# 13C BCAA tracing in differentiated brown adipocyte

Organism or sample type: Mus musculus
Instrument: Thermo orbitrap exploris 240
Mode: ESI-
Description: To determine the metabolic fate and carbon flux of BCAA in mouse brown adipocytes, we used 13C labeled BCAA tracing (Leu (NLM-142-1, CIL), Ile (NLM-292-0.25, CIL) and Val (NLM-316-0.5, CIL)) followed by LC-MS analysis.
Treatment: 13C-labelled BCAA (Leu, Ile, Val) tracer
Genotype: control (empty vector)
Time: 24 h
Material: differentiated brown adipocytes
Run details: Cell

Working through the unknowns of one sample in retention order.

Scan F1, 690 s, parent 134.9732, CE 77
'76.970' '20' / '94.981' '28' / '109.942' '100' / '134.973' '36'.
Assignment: Likely inorganic or metal-containing ion. Estimated probability 0.80.

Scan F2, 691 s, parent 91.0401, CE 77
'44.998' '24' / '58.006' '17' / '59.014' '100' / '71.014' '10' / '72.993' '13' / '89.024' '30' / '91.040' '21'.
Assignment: Tentatively Glycerol, OCC(O)CO (C3H8O3, [M-H]-). Class: Organooxygen compounds. Estimated probability 0.67.
Structure candidates for C3H8O3 [M-H]-, most likely first: Glycerol, OCC(O)CO (0.67); none of these (0.33)
Fragment ions: 91.040 = precursor; 59.014 = C2H3O2-; 44.998 = CHO2-

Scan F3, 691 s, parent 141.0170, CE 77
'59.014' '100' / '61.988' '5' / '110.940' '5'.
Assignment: Tentative composition C4H6NaO4-. This ion alone may not settle the call. Estimated probability 0.89.
Fragment ions: 59.014 = C2H3O2-

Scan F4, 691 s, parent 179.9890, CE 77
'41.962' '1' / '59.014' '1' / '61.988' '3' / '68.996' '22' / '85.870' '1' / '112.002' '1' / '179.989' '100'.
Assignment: Tentative composition C3F6NO-. Estimated probability 0.79.
Fragment ions: 179.989 = precursor; 68.996 = CF3-

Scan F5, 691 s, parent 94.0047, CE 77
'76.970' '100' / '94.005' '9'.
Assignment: Likely inorganic or metal-containing ion. Estimated probability 0.80.

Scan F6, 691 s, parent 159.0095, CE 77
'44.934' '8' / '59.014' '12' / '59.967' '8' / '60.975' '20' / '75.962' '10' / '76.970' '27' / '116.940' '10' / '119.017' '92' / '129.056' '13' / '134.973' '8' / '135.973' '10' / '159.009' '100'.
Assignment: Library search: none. Formula: undetermined.

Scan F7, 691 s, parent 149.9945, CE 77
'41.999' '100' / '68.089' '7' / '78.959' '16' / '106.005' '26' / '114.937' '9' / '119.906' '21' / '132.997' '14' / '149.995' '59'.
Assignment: Likely formula C5HN3O3 ([M-H]-, ion C5N3O3-).

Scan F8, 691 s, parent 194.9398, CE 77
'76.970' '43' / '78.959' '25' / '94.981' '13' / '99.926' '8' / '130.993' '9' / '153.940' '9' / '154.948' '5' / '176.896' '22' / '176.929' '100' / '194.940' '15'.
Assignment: Likely inorganic or metal-containing ion. Estimated probability 0.80. The spectrum may be mixed.

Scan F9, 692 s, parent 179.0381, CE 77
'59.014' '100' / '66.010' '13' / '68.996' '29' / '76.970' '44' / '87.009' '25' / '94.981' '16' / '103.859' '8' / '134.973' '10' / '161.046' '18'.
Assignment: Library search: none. Tentative formulas, best first: C6H11O4S- (score 0.91, explains 57%). The first would be C6H12O4S as [M-H]-. Assuming C6H11O4S-: fragment formulas: 94.981 CH3O3S-, 87.009 C3H3O3-, 76.970 CHO2S-, 59.014 C2H3O2-.

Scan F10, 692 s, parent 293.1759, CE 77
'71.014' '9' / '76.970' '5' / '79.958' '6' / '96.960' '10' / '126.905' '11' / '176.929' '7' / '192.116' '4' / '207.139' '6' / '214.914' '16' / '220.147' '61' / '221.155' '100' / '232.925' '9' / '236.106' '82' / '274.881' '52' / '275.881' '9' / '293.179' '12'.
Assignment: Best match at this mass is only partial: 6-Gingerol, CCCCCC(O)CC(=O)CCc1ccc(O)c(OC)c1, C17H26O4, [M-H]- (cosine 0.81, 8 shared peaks). Tentative formulas, best first: C17H25O4- (score 0.84, explains 49%). Assuming C17H25O4-: fragment formulas: 221.155 C14H21O2-, 207.139 C13H19O2-, 71.014 C3H3O2-.

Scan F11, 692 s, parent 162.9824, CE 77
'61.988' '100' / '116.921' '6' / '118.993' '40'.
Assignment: Tentative composition C3F5O2-. The call may need more than this one scan. Much of the strong signal is not assigned to this ion. The spectrum may be mixed.

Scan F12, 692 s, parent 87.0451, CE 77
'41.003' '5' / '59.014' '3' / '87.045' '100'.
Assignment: Likely formula C4H8O2 ([M-H]-, ion C4H7O2-). Estimated probability 0.83. The spectrum may be mixed.
Structure candidates for C4H8O2 [M-H]-, most likely first: butyrate, CCCC(=O)O (0.15); isobutanoate, CC(C)C(=O)O (0.06); none of these (0.79)
Fragment ions: 87.045 = precursor; 59.014 = C2H3O2-; 41.003 = C2HO-

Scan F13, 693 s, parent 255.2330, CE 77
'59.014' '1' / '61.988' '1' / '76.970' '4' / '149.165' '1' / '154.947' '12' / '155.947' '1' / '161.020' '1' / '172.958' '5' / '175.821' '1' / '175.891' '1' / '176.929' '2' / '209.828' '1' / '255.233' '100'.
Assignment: The ion is C16H31O2-.

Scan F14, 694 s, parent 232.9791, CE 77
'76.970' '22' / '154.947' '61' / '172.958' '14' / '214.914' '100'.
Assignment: Likely inorganic or metal-containing ion. Estimated probability 0.80. The spectrum may be mixed.

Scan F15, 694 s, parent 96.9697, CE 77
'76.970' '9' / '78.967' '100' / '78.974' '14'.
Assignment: Likely inorganic or metal-containing ion. Estimated probability 0.80. The spectrum may be mixed.

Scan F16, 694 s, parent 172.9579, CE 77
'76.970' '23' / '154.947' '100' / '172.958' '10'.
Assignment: Likely inorganic or metal-containing ion. Estimated probability 0.80.
